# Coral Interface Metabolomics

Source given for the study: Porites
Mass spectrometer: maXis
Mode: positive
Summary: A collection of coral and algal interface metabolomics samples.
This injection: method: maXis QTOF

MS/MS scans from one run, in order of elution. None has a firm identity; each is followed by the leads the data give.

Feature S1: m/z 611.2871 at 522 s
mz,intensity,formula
123.071,127,
136.084,136,
168.031,125,
183.107,142,
211.040,123,C13H7O3+
217.098,140,C12H13N2O2+
389.214,119,C29H27N+•
451.251,144,
463.216,127,C34H27N2+ loss of CH12N2O6
495.262,132,
518.225,153,
537.247,999,C32H33N4O4+ loss of C3H6O2
538.097,134,
538.252,326,
539.246,142,C35H31N4O2+ loss of H8O4
564.236,224,
565.241,190,
611.285,778,precursor
Annotation?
Best ion formula, uncertain: C35H39N4O6+. Likely class: Tetrapyrroles and derivatives.
Ranked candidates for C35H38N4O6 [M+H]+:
- C=CC1=C(C)C(C=c2[nH]c(=Cc3[nH]c(C=C4NC(=O)C(C)=C4C=C)c(C)c3CCC(=O)OC)c(CCC(=O)OC)c2C)=NC1=O: 19%
- CCC1c2cc3[nH]c4c(c3C)C(=O)C(C(=O)OC)c4c3nc(cc4[nH]c(cc(n2)C1C)c(C(C)=O)c4C)C(C)C3CCC(=O)O: 6%
- C=CC1=C(C)C(=O)NC1=Cc1[nH]c(C=c2[nH]c(=CC3=NC(=O)C(C)=C3CCC(=O)OC)c(CCC(=O)OC)c2C)c(C=C)c1C: 4%
- none of these: 71%

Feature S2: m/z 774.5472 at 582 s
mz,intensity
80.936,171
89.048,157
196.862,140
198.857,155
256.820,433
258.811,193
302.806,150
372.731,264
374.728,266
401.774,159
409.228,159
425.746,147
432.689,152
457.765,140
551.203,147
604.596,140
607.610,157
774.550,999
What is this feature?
Best ion formula, uncertain: C43H77NNaO9+. Another ion of the same compound would help confirm this. Some main peaks are unassigned, so the spectrum may be mixed.

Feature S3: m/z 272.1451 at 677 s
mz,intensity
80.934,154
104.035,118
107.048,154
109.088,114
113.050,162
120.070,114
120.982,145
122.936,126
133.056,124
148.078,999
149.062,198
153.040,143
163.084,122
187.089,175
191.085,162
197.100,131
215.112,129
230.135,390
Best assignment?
Precursor loses C2H2O to 230.135.

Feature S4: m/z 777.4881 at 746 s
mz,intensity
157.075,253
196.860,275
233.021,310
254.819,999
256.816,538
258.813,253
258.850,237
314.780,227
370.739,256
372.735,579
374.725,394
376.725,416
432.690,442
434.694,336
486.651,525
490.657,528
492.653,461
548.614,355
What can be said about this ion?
Low-mass fragments fit 157.075 C10H9N2+.
